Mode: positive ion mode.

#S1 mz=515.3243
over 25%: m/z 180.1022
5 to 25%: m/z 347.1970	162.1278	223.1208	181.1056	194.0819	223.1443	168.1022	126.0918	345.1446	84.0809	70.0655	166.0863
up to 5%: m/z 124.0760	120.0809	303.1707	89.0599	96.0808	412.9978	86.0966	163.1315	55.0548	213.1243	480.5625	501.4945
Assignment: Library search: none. Formula: undetermined. Low-mass fragments fit 162.1278 C11H16N+, 126.0918 C7H12NO+, 84.0809 C5H10N+, 70.0655 C4H8N+. Eluted at 3.5 min.

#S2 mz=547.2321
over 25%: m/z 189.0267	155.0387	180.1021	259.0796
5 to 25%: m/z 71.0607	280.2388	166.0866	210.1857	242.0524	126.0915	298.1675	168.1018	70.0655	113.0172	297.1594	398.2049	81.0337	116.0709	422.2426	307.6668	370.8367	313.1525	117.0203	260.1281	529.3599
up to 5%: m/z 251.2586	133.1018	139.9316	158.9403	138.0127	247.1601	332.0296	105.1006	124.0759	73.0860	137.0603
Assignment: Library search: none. Formula: undetermined. Low-mass fragments fit 126.0915 C7H12NO+, 116.0709 C5H10NO2+, 81.0337 C5H5O+, 71.0607 C3H7N2+, 70.0655 C4H8N+. Eluted at 3.5 min.

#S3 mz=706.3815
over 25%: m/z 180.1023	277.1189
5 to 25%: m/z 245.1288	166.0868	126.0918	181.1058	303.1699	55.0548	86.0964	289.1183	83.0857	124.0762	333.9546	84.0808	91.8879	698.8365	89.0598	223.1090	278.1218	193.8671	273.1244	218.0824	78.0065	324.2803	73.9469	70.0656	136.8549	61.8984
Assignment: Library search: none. Formula: undetermined. Low-mass fragments fit 166.0868 C9H12NO2+, 126.0918 C7H12NO+, 124.0762 C7H10NO+, 89.0598 C4H9O2+, 86.0964 C5H12N+, 84.0808 C5H10N+, 83.0857 C6H11+, 70.0656 C4H8N+, 55.0548 C4H7+. Eluted at 3.6 min.

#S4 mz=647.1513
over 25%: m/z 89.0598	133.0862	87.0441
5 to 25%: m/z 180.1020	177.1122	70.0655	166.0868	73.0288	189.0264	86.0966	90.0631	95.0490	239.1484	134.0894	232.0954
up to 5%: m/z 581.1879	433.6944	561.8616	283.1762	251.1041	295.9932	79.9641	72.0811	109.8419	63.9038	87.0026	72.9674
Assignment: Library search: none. Formula: undetermined. Low-mass fragments fit 166.0868 C9H12NO2+, 133.0862 C6H13O3+, 95.0490 C6H7O+, 89.0598 C4H9O2+, 87.0441 C4H7O2+, 86.0966 C5H12N+, 73.0288 C3H5O2+, 70.0655 C4H8N+. Eluted at 3.4 min.

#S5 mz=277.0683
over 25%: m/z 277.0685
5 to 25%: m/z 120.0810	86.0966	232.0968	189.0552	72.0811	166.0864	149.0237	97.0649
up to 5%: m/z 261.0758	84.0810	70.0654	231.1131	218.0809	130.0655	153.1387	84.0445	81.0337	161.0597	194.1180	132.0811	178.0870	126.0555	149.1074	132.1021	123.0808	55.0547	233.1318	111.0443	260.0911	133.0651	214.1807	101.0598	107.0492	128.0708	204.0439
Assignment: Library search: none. Formula: undetermined. Low-mass fragments fit 132.1021 C6H14NO2+, 130.0655 C9H8N+, 128.0708 C6H10NO2+, 126.0555 C6H8NO2+, 123.0808 C8H11O+, 111.0443 C6H7O2+, 107.0492 C7H7O+, 101.0598 C5H9O2+, 97.0649 C6H9O+, 86.0966 C5H12N+, 84.0810 C5H10N+, 84.0445 C4H6NO+, 81.0337 C5H5O+, 72.0811 C4H10N+, 70.0654 C4H8N+, 55.0547 C4H7+. Eluted at 2.7 min.

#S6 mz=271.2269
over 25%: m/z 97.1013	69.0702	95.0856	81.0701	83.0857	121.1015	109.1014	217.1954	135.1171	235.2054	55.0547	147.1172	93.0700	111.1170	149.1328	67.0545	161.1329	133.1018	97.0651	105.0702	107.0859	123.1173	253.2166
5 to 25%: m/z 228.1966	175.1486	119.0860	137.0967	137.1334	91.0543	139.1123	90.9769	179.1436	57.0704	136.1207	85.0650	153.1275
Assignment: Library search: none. Formula: undetermined. Losses from the precursor: H2O to 253.2166, 2 H2O to 235.2054, 3 H2O to 217.1954. Low-mass fragments fit 153.1275 C10H17O+, 139.1123 C9H15O+, 123.1173 C9H15+, 111.1170 C8H15+, 109.1014 C8H13+, 97.1013 C7H13+, 97.0651 C6H9O+, 95.0856 C7H11+, 85.0650 C5H9O+, 83.0857 C6H11+, 81.0701 C6H9+, 69.0702 C5H9+, 67.0545 C5H7+, 57.0704 C4H9+, 55.0547 C4H7+. Eluted at 4.0 min.

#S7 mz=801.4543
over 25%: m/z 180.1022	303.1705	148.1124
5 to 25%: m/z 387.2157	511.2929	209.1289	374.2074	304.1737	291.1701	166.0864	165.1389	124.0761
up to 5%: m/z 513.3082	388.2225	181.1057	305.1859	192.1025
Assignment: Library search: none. Formula: undetermined. Low-mass fragments fit 165.1389 C10H17N2+, 148.1124 C10H14N+, 124.0761 C7H10NO+. Eluted at 3.8 min.

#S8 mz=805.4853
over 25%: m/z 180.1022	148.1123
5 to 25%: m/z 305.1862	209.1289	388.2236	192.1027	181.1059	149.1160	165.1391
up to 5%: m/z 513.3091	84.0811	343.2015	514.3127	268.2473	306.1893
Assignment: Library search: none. Formula: undetermined. Low-mass fragments fit 165.1391 C10H17N2+, 148.1123 C10H14N+. Eluted at 4.0 min.

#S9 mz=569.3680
over 25%: m/z 251.2007 [C16H27O2+]	269.2114 [C16H29O3+]	95.0856 [C7H11+]	109.1014 [C8H13+]	81.0701 [C6H9+]
5 to 25%: m/z 215.1792 [C16H23+]	233.1899 [C16H25O+]	252.2038	123.1170 [C9H15+]	67.0546 [C5H7+]	180.1025	133.1016 [C10H13+]	121.1015 [C9H13+]	270.2144	135.1173 [C10H15+]	107.0857 [C8H11+]	234.1944	151.1119 [C10H15O+]	55.0548 [C4H7+]	247.1327 [C15H19O3+]	83.0856 [C6H11+]	85.0650 [C5H9O+]	111.0807 [C7H11O+]	155.1065 [C9H15O2+]	195.1388 [C12H19O2+]
up to 5%: m/z 169.1224 [C10H17O2+]	305.2337 [C16H33O5+]	149.1330 [C11H17+]	338.9106	110.1049	119.0857 [C9H11+]	147.1173 [C11H15+]	253.2085	137.0968 [C9H13O+]	69.0702 [C5H9+]	123.0808 [C8H11O+]
Assignment: Likely formula C31H52O9 ([M+H]+, ion C31H53O9+). Confidence 0.77. Eluted at 3.8 min.

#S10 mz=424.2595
over 25%: m/z 300.1832 [C18H24N2O2+•]
5 to 25%: m/z 424.2603 [C25H34N3O3+ (precursor)]	282.1103	301.1884	148.0736	285.1596 [C17H21N2O2+]	301.1543 [C17H21N2O3+]	299.1758 [C18H23N2O2+]	81.0701 [C6H9+]	133.0651 [C9H9O+]	81.0338 [C5H5O+]	353.2477 [C24H33O2+ (loss of CHN3O)]	124.0761 [C7H10NO+]	166.0865 [C9H12NO2+]	118.0864 [C5H12NO2+]	120.0811 [C8H10N+]	180.1023 [C10H14NO2+]	126.0914 [C7H12NO+]	168.1021 [C9H14NO2+]
up to 5%: m/z 371.2579	283.1441 [C17H19N2O2+]	202.0846	286.1632	149.0959	131.0858	256.1187	95.0856	377.1890	296.1725
Assignment: Best ion formula, uncertain: C25H34N3O3+. May be an in-source fragment. Confidence 0.70. Eluted at 3.6 min.

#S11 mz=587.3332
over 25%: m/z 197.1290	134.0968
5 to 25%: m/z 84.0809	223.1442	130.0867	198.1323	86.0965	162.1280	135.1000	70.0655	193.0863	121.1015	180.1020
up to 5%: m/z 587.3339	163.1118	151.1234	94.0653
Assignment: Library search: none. Candidate ion formulas, none certain: C32H47N2O8+ (90% of fragment height). Under C32H47N2O8+: fragment formulas: 223.1442 C12H19N2O2+, 197.1290 C10H17N2O2+, 193.0863 C11H13O3+, 180.1020 C10H14NO2+, 162.1280 C11H16N+, 134.0968 C9H12N+, 130.0867 C6H12NO2+, 121.1015 C9H13+, 86.0965 C5H12N+, 84.0809 C5H10N+, 70.0655 C4H8N+. Eluted at 2.9 min.

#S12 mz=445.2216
over 25%: m/z 149.0600 [C9H9O2+]	273.1487 [C17H21O3+]
5 to 25%: m/z 139.0394 [C7H7O3+]	81.0701 [C6H9+]	135.1172 [C10H15+]	81.0337 [C5H5O+]	150.0634	95.0857 [C7H11+]	274.1522	409.2003 [C25H29O5+ (loss of 2 H2O)]	275.0916 [C15H15O5+]	261.1488 [C16H21O3+]	107.0858 [C8H11+]	163.0392 [C9H7O3+]	109.1014 [C8H13+]	93.0700 [C7H9+]
up to 5%: m/z 287.0918 [C16H15O5+]	180.1023	151.0392 [C8H7O3+]	168.1023	193.0865	410.2055	217.0863	121.1014	399.2894
Assignment: Best ion formula, uncertain: C25H33O7+. Confidence 0.56. Eluted at 3.9 min.

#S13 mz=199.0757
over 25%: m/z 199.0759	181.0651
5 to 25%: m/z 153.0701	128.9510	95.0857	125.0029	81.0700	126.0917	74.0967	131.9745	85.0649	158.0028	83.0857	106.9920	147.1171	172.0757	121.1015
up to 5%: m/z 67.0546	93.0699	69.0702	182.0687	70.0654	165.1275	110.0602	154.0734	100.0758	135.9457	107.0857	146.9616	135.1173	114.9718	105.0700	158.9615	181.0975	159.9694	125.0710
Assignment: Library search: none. Formula: undetermined. Losses from the precursor: H2O to 181.0651, CH2O2 to 153.0701. Low-mass fragments fit 126.0917 C7H12NO+, 125.0710 C6H9N2O+, 121.1015 C9H13+, 105.0700 C8H9+, 93.0699 C7H9+, 74.0967 C4H12N+, 70.0654 C4H8N+, 67.0546 C5H7+. Eluted at 3.3 min.

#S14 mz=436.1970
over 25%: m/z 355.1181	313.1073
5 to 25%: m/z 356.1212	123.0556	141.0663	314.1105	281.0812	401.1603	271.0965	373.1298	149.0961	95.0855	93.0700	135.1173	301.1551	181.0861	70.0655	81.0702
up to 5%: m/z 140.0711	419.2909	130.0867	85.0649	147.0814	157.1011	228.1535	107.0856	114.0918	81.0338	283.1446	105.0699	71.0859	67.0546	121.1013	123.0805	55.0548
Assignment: Likely formula C22H26O8 ([M+NH4]+, ion C22H30NO8+). Some main peaks are unassigned, so the spectrum may be mixed. Eluted at 4.0 min.

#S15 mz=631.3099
over 25%: m/z 313.1525 [C16H22N2NaO3+]	315.1681 [C16H24N2NaO3+]	202.0844 [C10H13NNaO2+]	180.1021 [C10H14NO2+]	314.1564
5 to 25%: m/z 329.1478 [C16H22N2NaO4+]	295.1418 [C16H20N2NaO2+]	148.0734 [C7H11NNaO+]	316.1712	171.0654	297.1579 [C16H22N2NaO2+]	188.0686 [C9H11NNaO2+]	147.0655 [C6H11O4+]	146.0580 [C7H9NNaO+]	591.2755	318.2014 [C12H29N3NaO5+]	341.1477 [C17H22N2NaO4+]	609.6052	181.1062	177.9222	105.1155	296.1461	193.8669	625.0453	525.4369	126.9343	299.1389 [C17H19N2O3+]	285.7058	70.0078	87.1239
up to 5%: m/z 58.0616	53.9241
Assignment: Best ion formula, uncertain: C33H44N4NaO7+. Confidence 0.63. Eluted at 3.9 min.
